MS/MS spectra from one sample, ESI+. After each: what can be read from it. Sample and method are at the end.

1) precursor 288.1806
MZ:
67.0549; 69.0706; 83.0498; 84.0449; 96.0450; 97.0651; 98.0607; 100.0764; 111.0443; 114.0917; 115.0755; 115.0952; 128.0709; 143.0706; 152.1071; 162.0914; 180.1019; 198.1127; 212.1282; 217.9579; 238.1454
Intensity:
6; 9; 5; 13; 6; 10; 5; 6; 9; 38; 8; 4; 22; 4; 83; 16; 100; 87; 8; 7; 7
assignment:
C5H7+; C5H9+; C5H7O+; C4H6NO+; C5H6NO+; C6H9O+; C5H8NO+; C5H10NO+; C6H7O2+; C6H12NO+; C6H11O2+; -; C6H10NO2+; C7H11O3+; C9H14NO+; -; -; C10H16NO3+; C11H18NO3+; -; C13H20NO3+
Likely formula C14H25NO5 ([M+H]+, ion C14H26NO5+). (p = 0.80). RT 254 s.

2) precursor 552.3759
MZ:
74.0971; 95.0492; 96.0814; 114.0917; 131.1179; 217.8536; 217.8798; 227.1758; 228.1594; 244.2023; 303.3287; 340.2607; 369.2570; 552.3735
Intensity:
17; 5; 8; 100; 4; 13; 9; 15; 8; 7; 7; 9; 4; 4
Fragments with one fitting formula: 114.0917 C6H12NO+, 96.0814 C6H10N+, 95.0492 C6H7O+, 74.0971 C4H12N+. No confident formula. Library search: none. RT 255 s.

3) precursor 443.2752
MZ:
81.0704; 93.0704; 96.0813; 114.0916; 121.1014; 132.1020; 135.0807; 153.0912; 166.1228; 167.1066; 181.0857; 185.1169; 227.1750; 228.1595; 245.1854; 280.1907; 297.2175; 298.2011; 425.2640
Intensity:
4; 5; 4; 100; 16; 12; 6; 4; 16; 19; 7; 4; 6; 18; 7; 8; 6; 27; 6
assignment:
C6H9+; C7H9+; C6H10N+; C6H12NO+; C9H13+; C6H14NO2+; C9H11O+; C9H13O2+; C10H16NO+; C10H15O2+; C10H13O3+; C10H17O3+; -; C12H22NO3+; -; -; C16H29N2O3+; -; -
Likely formula C22H38N2O7 ([M+H]+, ion C22H39N2O7+). (p = 0.85). RT 263 s.

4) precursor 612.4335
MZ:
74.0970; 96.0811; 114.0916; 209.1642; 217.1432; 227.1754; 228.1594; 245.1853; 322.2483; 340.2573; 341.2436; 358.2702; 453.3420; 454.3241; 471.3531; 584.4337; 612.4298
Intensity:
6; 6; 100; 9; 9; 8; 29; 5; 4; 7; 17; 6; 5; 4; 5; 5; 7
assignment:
C4H12N+; C6H10N+; C6H12NO+; -; -; C12H23N2O2+; C12H22NO3+; -; -; C13H34N5O5+; C16H31N5O3+•; -; -; C19H44N5O7+; -; -; C31H58N5O7+ (precursor)
Likely formula C31H57N5O7 ([M+H]+, ion C31H58N5O7+). A better scan would help confirm this. (p = 0.83). RT 274 s.

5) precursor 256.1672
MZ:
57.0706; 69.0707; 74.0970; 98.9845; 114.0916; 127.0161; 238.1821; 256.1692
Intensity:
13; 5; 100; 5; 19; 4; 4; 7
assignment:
C4H9+; C5H9+; C4H12N+; -; C6H12NO+; -; -; C17H22NO+ (precursor)
Tentative composition C17H22NO+. (p = 0.67). RT 269 s.

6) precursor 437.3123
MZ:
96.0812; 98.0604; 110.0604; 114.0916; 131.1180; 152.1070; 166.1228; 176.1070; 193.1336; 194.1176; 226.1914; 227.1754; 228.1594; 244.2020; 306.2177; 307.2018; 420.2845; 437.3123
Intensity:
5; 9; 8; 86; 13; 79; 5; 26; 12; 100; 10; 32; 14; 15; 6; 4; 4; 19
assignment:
C6H10N+; C5H8NO+; C6H8NO+; C6H12NO+; C6H15N2O+; C9H14NO+; C10H16NO+; C11H14NO+; C11H17N2O+; C11H16NO2+; C12H24N3O+; C12H23N2O2+; C12H22NO3+; C12H26N3O2+; -; C17H27N2O3+; -; C23H41N4O4+ (precursor)
Likely formula C23H40N4O4 ([M+H]+, ion C23H41N4O4+). (p = 0.75). RT 256 s.

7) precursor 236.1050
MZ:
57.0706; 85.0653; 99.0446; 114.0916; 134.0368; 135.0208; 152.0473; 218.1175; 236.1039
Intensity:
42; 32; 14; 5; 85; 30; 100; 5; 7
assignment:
C4H9+; C5H9O+; C5H7O2+; -; C8H6O2+•; -; C8H8O3+•; -; C11H14N3O3+ (precursor)
Likely formula C11H13N3O3 ([M+H]+, ion C11H14N3O3+). (p = 0.74). RT 275 s.

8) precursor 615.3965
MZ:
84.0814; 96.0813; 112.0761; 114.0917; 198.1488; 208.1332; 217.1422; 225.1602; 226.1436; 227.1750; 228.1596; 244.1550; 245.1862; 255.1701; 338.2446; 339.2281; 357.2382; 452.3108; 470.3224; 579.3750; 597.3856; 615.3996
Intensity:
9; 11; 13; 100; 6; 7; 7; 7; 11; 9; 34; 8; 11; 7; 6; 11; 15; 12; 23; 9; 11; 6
Fragments with one fitting formula: 114.0917 C6H12NO+, 112.0761 C6H10NO+, 96.0813 C6H10N+, 84.0814 C5H10N+. No confident formula. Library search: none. RT 258 s.

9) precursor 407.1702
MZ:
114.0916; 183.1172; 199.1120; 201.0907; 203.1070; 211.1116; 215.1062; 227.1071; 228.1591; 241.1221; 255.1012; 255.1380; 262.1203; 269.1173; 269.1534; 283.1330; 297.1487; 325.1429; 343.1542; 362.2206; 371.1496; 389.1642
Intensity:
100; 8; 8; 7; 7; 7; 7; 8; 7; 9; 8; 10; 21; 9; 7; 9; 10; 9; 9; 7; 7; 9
Tentative composition C21H27O8+. Much of the strong signal is not assigned to this ion. RT 263 s.

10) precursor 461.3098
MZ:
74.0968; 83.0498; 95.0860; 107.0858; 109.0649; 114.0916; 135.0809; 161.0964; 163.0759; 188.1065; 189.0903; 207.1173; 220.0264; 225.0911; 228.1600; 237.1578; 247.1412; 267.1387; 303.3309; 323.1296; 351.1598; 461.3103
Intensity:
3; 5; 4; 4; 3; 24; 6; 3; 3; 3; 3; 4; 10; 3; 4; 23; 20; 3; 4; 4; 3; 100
Fragments with one fitting formula: 161.0964 C11H13O+, 135.0809 C9H11O+, 114.0916 C6H12NO+, 109.0649 C7H9O+, 107.0858 C8H11+, 95.0860 C7H11+, 83.0498 C5H7O+, 74.0968 C4H12N+. No confident formula. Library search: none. RT 264 s.

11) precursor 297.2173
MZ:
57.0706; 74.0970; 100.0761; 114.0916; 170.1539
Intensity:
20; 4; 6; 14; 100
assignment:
C4H9+; C4H12N+; C5H10NO+; C6H12NO+; C10H20NO+
Tentative composition C16H29N2O3+. (p = 0.65). RT 272 s.

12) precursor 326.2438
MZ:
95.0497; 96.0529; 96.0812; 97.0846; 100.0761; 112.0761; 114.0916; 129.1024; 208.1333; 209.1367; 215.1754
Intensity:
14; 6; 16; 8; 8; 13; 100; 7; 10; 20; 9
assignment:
C6H7O+; -; C6H10N+; -; C5H10NO+; C6H10NO+; C6H12NO+; C6H13N2O+; C12H18NO2+; -; C11H23N2O2+
Likely formula C17H31N3O3 ([M+H]+, ion C17H32N3O3+). (p = 0.78). RT 254 s.

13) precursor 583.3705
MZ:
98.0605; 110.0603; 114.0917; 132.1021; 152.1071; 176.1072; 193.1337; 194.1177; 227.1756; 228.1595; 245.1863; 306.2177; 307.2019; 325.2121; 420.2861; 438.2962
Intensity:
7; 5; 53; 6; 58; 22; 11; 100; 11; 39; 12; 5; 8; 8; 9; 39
Fragments with one fitting formula: 152.1071 C9H14NO+, 132.1021 C6H14NO2+, 114.0917 C6H12NO+, 110.0603 C6H8NO+, 98.0605 C5H8NO+. Candidate ion formulas, none certain: C29H51N4O8+ (score 0.16, explains 93%). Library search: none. RT 271 s.

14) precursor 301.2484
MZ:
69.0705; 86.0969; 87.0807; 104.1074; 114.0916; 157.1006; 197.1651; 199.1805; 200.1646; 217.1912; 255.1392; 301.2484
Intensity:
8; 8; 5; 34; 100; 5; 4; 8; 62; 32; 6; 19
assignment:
C5H9+; C5H12N+; C5H11O+; C5H14NO+; C6H12NO+; -; C11H21N2O+; C11H23N2O+; C11H22NO2+; C11H25N2O2+; -; C16H33N2O3+ (precursor)
Likely formula C16H32N2O3 ([M+H]+, ion C16H33N2O3+). (p = 0.76). RT 263 s.

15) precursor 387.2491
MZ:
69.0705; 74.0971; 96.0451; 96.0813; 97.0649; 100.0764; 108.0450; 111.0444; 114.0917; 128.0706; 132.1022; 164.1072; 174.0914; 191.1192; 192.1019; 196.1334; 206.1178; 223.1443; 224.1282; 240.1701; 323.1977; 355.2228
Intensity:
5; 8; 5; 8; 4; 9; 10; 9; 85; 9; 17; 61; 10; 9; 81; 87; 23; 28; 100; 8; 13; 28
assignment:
C5H9+; C4H12N+; C5H6NO+; C6H10N+; C6H9O+; C5H10NO+; C6H6NO+; C6H7O2+; C6H12NO+; C6H10NO2+; C6H14NO2+; C10H14NO+; C11H12NO+; C11H15N2O+; C11H14NO2+; C11H18NO2+; C12H16NO2+; C12H19N2O2+; C12H18NO3+; -; C17H27N2O4+; -
Likely formula C19H34N2O6 ([M+H]+, ion C19H35N2O6+). (p = 0.78). RT 273 s.

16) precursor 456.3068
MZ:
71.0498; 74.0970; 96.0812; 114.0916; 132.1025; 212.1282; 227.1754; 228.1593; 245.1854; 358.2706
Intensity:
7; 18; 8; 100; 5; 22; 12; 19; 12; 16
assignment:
C4H7O+; C4H12N+; C6H10N+; C6H12NO+; C6H14NO2+; C11H18NO3+; C12H23N2O2+; C12H22NO3+; -; C18H36N3O4+
Tentative composition C23H42N3O6+. (p = 0.68). RT 267 s.

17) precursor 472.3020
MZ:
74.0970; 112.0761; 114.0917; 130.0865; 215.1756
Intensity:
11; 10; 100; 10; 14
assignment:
C4H12N+; C6H10NO+; C6H12NO+; C6H12NO2+; C11H23N2O2+
Likely formula C23H41N3O7 ([M+H]+, ion C23H42N3O7+). Class: Carboxylic acids and derivatives. A better scan would help confirm this. (p = 0.90). RT 276 s.

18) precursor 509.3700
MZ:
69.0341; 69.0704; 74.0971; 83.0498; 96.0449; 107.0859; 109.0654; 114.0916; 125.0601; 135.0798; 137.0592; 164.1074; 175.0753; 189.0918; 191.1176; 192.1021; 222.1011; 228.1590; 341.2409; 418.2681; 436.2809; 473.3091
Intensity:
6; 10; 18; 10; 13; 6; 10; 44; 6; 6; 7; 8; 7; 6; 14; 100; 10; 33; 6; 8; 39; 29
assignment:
C4H5O+; C5H9+; C4H12N+; C5H7O+; C5H6NO+; C8H11+; C7H9O+; C6H12NO+; C7H9O2+; -; -; C10H14NO+; C11H11O2+; C12H13O2+; C11H15N2O+; C11H14NO2+; C11H14N2O3+•; -; -; -; C23H38N3O5+; -
Tentative composition C27H49N4O5+. This ion alone may not settle the call. (p = 0.52). RT 270 s.

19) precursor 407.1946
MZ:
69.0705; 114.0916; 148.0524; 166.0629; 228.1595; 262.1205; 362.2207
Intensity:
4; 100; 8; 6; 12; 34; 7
Fragments with one fitting formula: 114.0916 C6H12NO+. Candidate ion formulas, none certain: C22H28N2NaO4+ (score 0.09, explains 86%). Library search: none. RT 262 s.

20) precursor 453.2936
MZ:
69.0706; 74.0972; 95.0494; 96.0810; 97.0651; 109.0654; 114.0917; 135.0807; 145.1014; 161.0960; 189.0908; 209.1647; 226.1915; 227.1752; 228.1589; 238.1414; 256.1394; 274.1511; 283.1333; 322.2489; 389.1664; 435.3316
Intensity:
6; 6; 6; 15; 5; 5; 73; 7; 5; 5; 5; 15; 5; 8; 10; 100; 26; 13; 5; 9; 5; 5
Fragments with one fitting formula: 135.0807 C9H11O+, 114.0917 C6H12NO+, 109.0654 C7H9O+, 96.0810 C6H10N+, 95.0494 C6H7O+, 74.0972 C4H12N+, 69.0706 C5H9+. No confident formula. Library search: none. RT 265 s.

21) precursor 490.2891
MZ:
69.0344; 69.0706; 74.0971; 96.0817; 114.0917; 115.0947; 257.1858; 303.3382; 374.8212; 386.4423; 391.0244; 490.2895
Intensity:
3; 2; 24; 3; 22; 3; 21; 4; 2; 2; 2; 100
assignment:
C4H5O+; C5H9+; C4H12N+; C6H10N+; C6H12NO+; -; -; -; -; -; -; C24H41N3NaO6+ (precursor)
Likely formula C24H41N3O6 ([M+Na]+, ion C24H41N3NaO6+). This ion alone may not settle the call. (p = 0.79). RT 276 s.

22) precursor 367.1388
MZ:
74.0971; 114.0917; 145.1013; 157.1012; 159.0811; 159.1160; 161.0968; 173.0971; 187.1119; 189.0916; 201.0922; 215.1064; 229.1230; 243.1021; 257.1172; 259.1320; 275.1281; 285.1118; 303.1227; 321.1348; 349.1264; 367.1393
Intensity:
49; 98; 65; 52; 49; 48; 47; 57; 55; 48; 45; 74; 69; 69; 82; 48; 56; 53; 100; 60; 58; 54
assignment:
-; -; C11H13+; C12H13+; C11H11O+; -; C11H13O+; C12H13O+; C13H15O+; C12H13O2+; C13H13O2+; -; C15H17O2+; C15H15O3+; C16H17O3+; -; C16H19O4+; -; -; C17H21O6+; -; C18H23O8+ (precursor)
Likely formula C18H22O8 ([M+H]+, ion C18H23O8+). (p = 0.91). RT 253 s.

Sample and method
Source given for the study: environmental samples
Mass spectrometer: Q Exactive HF
Preparation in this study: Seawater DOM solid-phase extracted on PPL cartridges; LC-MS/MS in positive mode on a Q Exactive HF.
Method: LC-MS/MS positive mode, Q Exactive HF
Setting: incubation experiment E1
Extract: PPL solid-phase extraction
Material: seawater dissolved organic matter
Dataset: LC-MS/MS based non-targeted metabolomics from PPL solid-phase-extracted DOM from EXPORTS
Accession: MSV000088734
